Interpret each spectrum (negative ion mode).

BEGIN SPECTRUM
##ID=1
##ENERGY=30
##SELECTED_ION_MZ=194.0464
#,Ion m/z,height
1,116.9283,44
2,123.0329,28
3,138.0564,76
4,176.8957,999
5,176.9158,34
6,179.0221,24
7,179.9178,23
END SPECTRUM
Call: Ion formula C9H8NO4-; adduct and structure open. Possibly formed in the source. Much of the strong signal is not assigned to this ion. RT 4.0 min.

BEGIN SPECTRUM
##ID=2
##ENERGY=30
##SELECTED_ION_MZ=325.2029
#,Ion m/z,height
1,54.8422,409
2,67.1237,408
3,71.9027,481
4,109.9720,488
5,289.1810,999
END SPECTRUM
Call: C18H29O5-; most likely C18H30O5 as [M-H]-. No structure assigned. Much of the strong signal is not assigned to this ion. RT 4.1 min.

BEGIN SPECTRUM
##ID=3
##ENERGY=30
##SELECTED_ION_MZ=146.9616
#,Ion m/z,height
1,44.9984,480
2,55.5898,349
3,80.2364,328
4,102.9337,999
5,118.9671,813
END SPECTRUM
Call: Likely inorganic or metal-containing ion. This scan alone may not settle the call. (p = 0.77) The spectrum may be mixed. RT 3.8 min.

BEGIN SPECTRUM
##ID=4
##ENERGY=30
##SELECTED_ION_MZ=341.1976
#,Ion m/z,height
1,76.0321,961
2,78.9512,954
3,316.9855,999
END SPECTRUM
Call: Best ion formula, uncertain: C18H29O6-. This scan alone may not settle the call. Much of the strong signal is not assigned to this ion. RT 3.8 min.

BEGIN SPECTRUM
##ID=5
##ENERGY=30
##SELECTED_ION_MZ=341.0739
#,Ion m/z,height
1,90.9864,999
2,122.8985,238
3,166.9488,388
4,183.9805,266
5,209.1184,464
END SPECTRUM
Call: Likely inorganic or metal-containing ion. (p = 0.65) The spectrum may be mixed. RT 3.9 min.

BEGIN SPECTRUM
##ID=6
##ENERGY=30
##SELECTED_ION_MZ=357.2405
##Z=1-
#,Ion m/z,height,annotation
1,55.0243,93,
2,171.9201,91,
3,187.1101,156,C8H15N2O3-
4,259.1666,474,C12H23N2O4- (loss of C6H10O)
5,357.2393,999,precursor
END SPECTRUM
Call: Best ion formula, uncertain: C18H33N2O5-. (p = 0.79). RT 4.0 min.

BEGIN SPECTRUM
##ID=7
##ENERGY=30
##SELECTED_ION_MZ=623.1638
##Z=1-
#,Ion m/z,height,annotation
1,69.6145,48,
2,82.3187,60,
3,104.3954,43,
4,124.0350,44,
5,299.0569,999,C16H11O6-
6,300.0610,69,
END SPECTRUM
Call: C28H31O16-; most likely C28H32O16 as [M-H]-. No structure assigned. (p = 0.78). RT 4.0 min.
Candidates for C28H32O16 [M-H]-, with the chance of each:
  C-7-Mpap, COc1cc(-c2cc(=O)c3c(O)cc(OC4OC(CO)C(O)C(O)C4OC4OC(CO)C(O)C(O)C4O)cc3o2)ccc1O (28%)
  Tectorigenin 7-O-gentiobioside, COc1c(OC2OC(COC3OC(CO)C(O)C(O)C3O)C(O)C(O)C2O)cc2occ(-c3ccc(O)cc3)c(=O)c2c1O (10%)
  COc1cc(O)c2c(=O)cc(-c3ccc(OC4OC(COC5OC(CO)C(O)C(O)C5O)C(O)C(O)C4O)c(O)c3)oc2c1 (6%)
  Xanthorin 8-O-gentiobioside, COc1cc(OC2OC(COC3OC(CO)C(O)C(O)C3O)C(O)C(O)C2O)c2c(c1O)C(=O)c1cc(C)cc(O)c1C2=O (5%)
  something else (51%)

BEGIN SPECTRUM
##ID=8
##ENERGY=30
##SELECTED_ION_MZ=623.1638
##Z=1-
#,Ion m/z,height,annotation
1,125.9487,66,
2,213.7543,68,
3,341.0674,999,C18H13O7-
4,371.0758,322,
5,533.3736,73,
6,623.1708,80,precursor
END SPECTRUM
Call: Tentatively Scoparin 6''-O-glucoside, COc1cc(-c2cc(=O)c3c(O)cc(O)c(C4OC(COC5OC(CO)C(O)C(O)C5O)C(O)C(O)C4O)c3o2)ccc1O or a related isomer (C28H32O16, [M-H]-). Class: Flavonoids. (p = 0.51). RT 3.7 min.
Candidates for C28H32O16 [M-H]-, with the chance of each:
  Scoparin 6''-O-glucoside, COc1cc(-c2cc(=O)c3c(O)cc(O)c(C4OC(COC5OC(CO)C(O)C(O)C5O)C(O)C(O)C4O)c3o2)ccc1O (28%)
  COc1cc(-c2cc(=O)c3c(O)c(C4OC(CO)C(O)C(OC5OC(CO)C(O)C(O)C5O)C4O)c(O)cc3o2)ccc1O (4%)
  something else (68%)

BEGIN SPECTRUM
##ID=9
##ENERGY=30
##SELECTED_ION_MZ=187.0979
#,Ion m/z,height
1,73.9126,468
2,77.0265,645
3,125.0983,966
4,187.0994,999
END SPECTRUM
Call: C9H15O4-; most likely C9H16O4 as [M-H]-. No structure assigned. The spectrum may be mixed. RT 3.9 min.

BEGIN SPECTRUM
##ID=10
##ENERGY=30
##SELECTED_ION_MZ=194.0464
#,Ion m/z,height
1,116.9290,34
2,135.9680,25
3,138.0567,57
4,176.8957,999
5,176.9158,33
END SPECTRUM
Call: Best ion formula, uncertain: C9H8NO4-. This scan alone may not settle the call. Much of the strong signal is not assigned to this ion. RT 2.9 min.

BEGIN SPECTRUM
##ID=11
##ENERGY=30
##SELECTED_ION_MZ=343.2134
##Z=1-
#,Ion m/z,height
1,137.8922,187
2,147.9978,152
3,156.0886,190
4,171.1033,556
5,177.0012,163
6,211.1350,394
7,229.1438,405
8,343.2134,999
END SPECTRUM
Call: Ion formula C18H31O6-; adduct and structure open. RT 3.8 min.

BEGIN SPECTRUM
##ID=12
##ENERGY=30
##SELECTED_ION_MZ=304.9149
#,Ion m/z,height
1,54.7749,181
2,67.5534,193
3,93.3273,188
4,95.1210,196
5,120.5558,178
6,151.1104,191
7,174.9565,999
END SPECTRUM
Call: Likely inorganic or metal-containing ion. This scan alone may not settle the call. (p = 0.78). RT 2.9 min.

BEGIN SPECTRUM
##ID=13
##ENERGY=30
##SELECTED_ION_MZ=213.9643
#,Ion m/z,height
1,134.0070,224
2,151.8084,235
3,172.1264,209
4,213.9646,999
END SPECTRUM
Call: Best ion formula, uncertain: C7H4NO3S2-. RT 3.3 min.

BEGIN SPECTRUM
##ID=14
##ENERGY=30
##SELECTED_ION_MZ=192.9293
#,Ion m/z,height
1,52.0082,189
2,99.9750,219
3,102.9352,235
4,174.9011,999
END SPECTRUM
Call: Likely inorganic or metal-containing ion. (p = 0.65) The spectrum may be mixed. RT 2.8 min.

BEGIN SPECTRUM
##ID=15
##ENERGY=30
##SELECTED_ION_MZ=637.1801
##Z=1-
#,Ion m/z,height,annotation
1,329.0677,999,C17H13O7-
2,330.0736,85,
3,429.4686,44,
4,465.4271,39,
END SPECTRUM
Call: [M-H]- of C29H34O16; probably Ombuoside, COc1cc(O)c2c(=O)c(OC3OC(COC4OC(C)C(O)C(O)C4O)C(O)C(O)C3O)c(-c3ccc(OC)c(O)c3)oc2c1 or a near isomer. (p = 0.76). RT 4.1 min.
Candidates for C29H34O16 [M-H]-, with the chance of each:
  tricin 7-O-neohesperidoside, COc1cc(-c2cc(=O)c3c(O)cc(OC4OC(CO)C(O)C(O)C4OC4OC(C)C(O)C(O)C4O)cc3o2)cc(OC)c1O (14%)
  Ombuoside, COc1cc(O)c2c(=O)c(OC3OC(COC4OC(C)C(O)C(O)C4O)C(O)C(O)C3O)c(-c3ccc(OC)c(O)c3)oc2c1 (7%)
  Rhamnazin 3-rutinoside, COc1cc(O)c2c(=O)c(OC3OC(COC4OC(C)C(O)C(O)C4O)C(O)C(O)C3O)c(-c3ccc(O)c(OC)c3)oc2c1 (5%)
  COc1cc(-c2oc3cc(OC4OC(COC5OC(C)C(O)C(O)C5O)C(O)C(O)C4O)cc(O)c3c(=O)c2OC)ccc1O (3%)
  Demethoxycentaureidin 7-O-rutinoside, COc1cc(-c2cc(=O)c3c(O)c(OC)c(OC4OC(COC5OC(C)C(O)C(O)C5O)C(O)C(O)C4O)cc3o2)ccc1O (3%)
  something else (68%)

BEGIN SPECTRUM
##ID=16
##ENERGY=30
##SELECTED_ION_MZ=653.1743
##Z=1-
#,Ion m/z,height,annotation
1,314.0465,23,
2,329.0265,14,
3,329.0676,999,C17H13O7-
4,330.0704,76,
END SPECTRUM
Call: Tentatively COc1cc2occ(-c3ccc(OC4OC(COC5OC(CO)C(O)C(O)C5O)C(O)C(O)C4O)c(O)c3)c(=O)c2c(OC)c1O or a related isomer (C29H34O17, [M-H]-). (p = 0.51). RT 4.0 min.
Candidates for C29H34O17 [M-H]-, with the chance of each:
  COc1cc2occ(-c3ccc(OC4OC(COC5OC(CO)C(O)C(O)C5O)C(O)C(O)C4O)c(O)c3)c(=O)c2c(OC)c1O (51%)
  COc1cc(-c2coc3cc(OC4OC(COC5OC(CO)C(O)C(O)C5O)C(O)C(O)C4O)c(OC)c(O)c3c2=O)ccc1O (9%)
  COc1ccc(-c2coc3cc(OC4OC(COC5OC(CO)C(O)C(O)C5O)C(O)C(O)C4O)c(OC)c(O)c3c2=O)cc1O (7%)
  COc1ccc(-c2coc3cc(O)c(OC)c(O)c3c2=O)cc1OC1OC(COC2OC(CO)C(O)C(O)C2O)C(O)C(O)C1O (6%)
  COc1cc(-c2coc3cc(O)c(OC)c(O)c3c2=O)ccc1OC1OC(COC2OC(CO)C(O)C(O)C2O)C(O)C(O)C1O (6%)
  something else (21%)

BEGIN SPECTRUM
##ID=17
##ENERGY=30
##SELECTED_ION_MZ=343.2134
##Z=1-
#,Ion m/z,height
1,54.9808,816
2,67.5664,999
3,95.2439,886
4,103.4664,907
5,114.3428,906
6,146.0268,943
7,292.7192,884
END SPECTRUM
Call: Ion formula C18H31O6-; adduct and structure open. This scan alone may not settle the call. Much of the strong signal is not assigned to this ion. RT 3.6 min.

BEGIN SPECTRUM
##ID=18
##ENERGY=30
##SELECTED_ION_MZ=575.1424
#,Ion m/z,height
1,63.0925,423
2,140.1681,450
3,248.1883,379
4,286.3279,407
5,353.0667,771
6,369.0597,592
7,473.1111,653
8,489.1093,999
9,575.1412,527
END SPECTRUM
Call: C27H27O14-; most likely C27H28O14 as [M-H]-. No structure assigned. Much of the strong signal is not assigned to this ion. RT 3.9 min.

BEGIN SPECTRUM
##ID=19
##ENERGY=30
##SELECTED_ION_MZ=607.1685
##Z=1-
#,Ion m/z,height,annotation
1,89.0247,83,C3H5O3-
2,323.0566,999,C18H11O6-
3,340.0597,76,
4,341.0679,110,C18H13O7-
5,353.0667,146,C19H13O7-
6,371.0806,129,
7,443.1006,712,C22H19O10-
8,444.1021,89,
9,487.1234,114,
10,607.1716,221,precursor
END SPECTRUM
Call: Tentatively 2''-O-rhamnosylscoparin, COc1cc(-c2cc(=O)c3c(O)cc(O)c(C4OC(CO)C(O)C(O)C4OC4OC(C)C(O)C(O)C4O)c3o2)ccc1O or a related isomer (C28H32O15, [M-H]-). (p = 0.52). RT 3.9 min.

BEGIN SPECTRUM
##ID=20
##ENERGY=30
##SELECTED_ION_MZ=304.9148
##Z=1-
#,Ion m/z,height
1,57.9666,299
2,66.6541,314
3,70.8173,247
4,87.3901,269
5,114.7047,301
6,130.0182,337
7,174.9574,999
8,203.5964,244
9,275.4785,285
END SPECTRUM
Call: Likely inorganic or metal-containing ion. This scan alone may not settle the call. (p = 0.78). RT 3.0 min.

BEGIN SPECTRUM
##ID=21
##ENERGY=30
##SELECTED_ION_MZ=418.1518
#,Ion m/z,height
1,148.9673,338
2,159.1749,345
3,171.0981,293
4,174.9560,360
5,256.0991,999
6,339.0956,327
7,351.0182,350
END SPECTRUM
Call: Best ion formula, uncertain: C21H24NO8-. RT 3.7 min.

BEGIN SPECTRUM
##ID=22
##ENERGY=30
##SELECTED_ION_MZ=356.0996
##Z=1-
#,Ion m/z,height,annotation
1,123.1620,155,
2,138.0563,174,C7H8NO2-
3,154.0673,166,C11H8N-
4,194.0464,999,C9H8NO4-
END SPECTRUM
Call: [M-H]- of C15H19NO9; probably HMBOA + O-Hex, COc1ccc2c(c1)OC(OC1OC(CO)C(O)C(O)C1O)C(=O)N2 or a near isomer. (p = 0.77). RT 3.6 min.
Candidates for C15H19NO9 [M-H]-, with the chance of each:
  HMBOA + O-Hex, COc1ccc2c(c1)OC(OC1OC(CO)C(O)C(O)C1O)C(=O)N2 (47%)
  something else (53%)

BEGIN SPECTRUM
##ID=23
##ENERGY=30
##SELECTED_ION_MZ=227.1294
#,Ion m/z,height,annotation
1,150.8146,176,
2,156.9180,184,
3,183.1396,999,C11H19O2- (loss of CO2)
4,227.1291,275,precursor
END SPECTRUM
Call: C12H19O4-; most likely C12H20O4 as [M-H]-. No structure assigned. (p = 0.88). RT 4.1 min.

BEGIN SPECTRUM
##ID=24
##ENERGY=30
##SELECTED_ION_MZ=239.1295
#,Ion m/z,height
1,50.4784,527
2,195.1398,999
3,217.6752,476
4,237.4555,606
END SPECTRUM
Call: Ion formula C13H19O4-; adduct and structure open. This scan alone may not settle the call. The spectrum may be mixed. RT 3.7 min.

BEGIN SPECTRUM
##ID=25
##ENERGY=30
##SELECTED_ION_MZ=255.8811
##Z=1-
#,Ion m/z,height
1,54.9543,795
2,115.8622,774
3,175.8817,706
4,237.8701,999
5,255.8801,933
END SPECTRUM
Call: Likely inorganic or metal-containing ion. (p = 0.65) The spectrum may be mixed. RT 3.2 min.

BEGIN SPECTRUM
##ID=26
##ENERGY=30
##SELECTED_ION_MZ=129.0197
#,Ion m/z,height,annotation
1,57.0350,393,C3H5O- (loss of C2O3)
2,59.0141,999,C2H3O2- (loss of C3H2O2)
3,85.0300,370,C4H5O2- (loss of CO2)
4,99.0016,340,
END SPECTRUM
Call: C5H5O4-; most likely C5H6O4 as [M-H]-. No structure assigned. (p = 0.88) The spectrum may be mixed. RT 3.4 min.
Candidates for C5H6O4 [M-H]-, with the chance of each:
  3-hydroxy-2,3-dihydrofuran-2-carboxylic acid, O=C(O)C1OC=CC1O (in silico) (4%)
  4-hydroxy-2,3-dioxopentanal, CC(O)C(=O)C(=O)C=O (3%)
  4-hydroxyoxane-2,6-dione, O=C1CC(O)CC(=O)O1 (in silico) (3%)
  something else (90%)

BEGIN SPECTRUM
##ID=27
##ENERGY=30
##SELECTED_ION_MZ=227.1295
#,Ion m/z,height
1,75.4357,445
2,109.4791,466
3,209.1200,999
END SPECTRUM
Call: Ion formula C12H19O4-; adduct and structure open. This scan alone may not settle the call. RT 3.6 min.

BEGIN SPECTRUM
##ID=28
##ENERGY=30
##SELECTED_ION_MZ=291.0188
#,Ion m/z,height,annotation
1,174.9552,49,CH3O8S-
2,196.0380,317,C9H8O5-•
3,203.8500,46,
4,211.0618,999,C10H11O5- (loss of SO3)
5,211.0883,49,
6,291.0193,108,precursor
END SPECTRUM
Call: C10H11O8S-; most likely C10H12O8S as [M-H]-. No structure assigned. (p = 0.75). RT 3.9 min.
Candidates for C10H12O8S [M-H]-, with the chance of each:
  2-[2-hydroxy-4-methoxy-3-(sulfooxy)phenyl]propanoic acid, COc1ccc(C(C)C(=O)O)c(O)c1OS(=O)(=O)O (14%)
  something else (86%)

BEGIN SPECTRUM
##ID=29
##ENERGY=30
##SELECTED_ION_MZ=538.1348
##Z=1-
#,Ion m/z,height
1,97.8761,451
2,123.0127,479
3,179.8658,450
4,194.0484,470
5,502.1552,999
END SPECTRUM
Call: Ion formula C21H29ClNO13-; adduct and structure open. Another ion of the same compound would help confirm this. Much of the strong signal is not assigned to this ion. RT 3.6 min.

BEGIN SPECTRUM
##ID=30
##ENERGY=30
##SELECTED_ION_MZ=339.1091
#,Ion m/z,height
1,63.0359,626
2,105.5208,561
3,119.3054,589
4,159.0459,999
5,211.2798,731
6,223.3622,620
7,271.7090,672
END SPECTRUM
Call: Best ion formula, uncertain: C16H19O8-. This scan alone may not settle the call. Much of the strong signal is not assigned to this ion. RT 3.5 min.

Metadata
Instrument: Thermo Orbitrap Exploris 120
Preparation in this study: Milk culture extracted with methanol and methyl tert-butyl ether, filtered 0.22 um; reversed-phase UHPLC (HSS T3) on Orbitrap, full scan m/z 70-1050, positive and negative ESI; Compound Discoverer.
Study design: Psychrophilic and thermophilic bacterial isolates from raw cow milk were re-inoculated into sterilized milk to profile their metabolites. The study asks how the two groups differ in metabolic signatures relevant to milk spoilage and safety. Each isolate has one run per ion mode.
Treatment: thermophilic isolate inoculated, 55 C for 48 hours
Material: sterilized milk culture
Group: thermophile
Strain: isolate CR2
Method: negative ion mode
Title: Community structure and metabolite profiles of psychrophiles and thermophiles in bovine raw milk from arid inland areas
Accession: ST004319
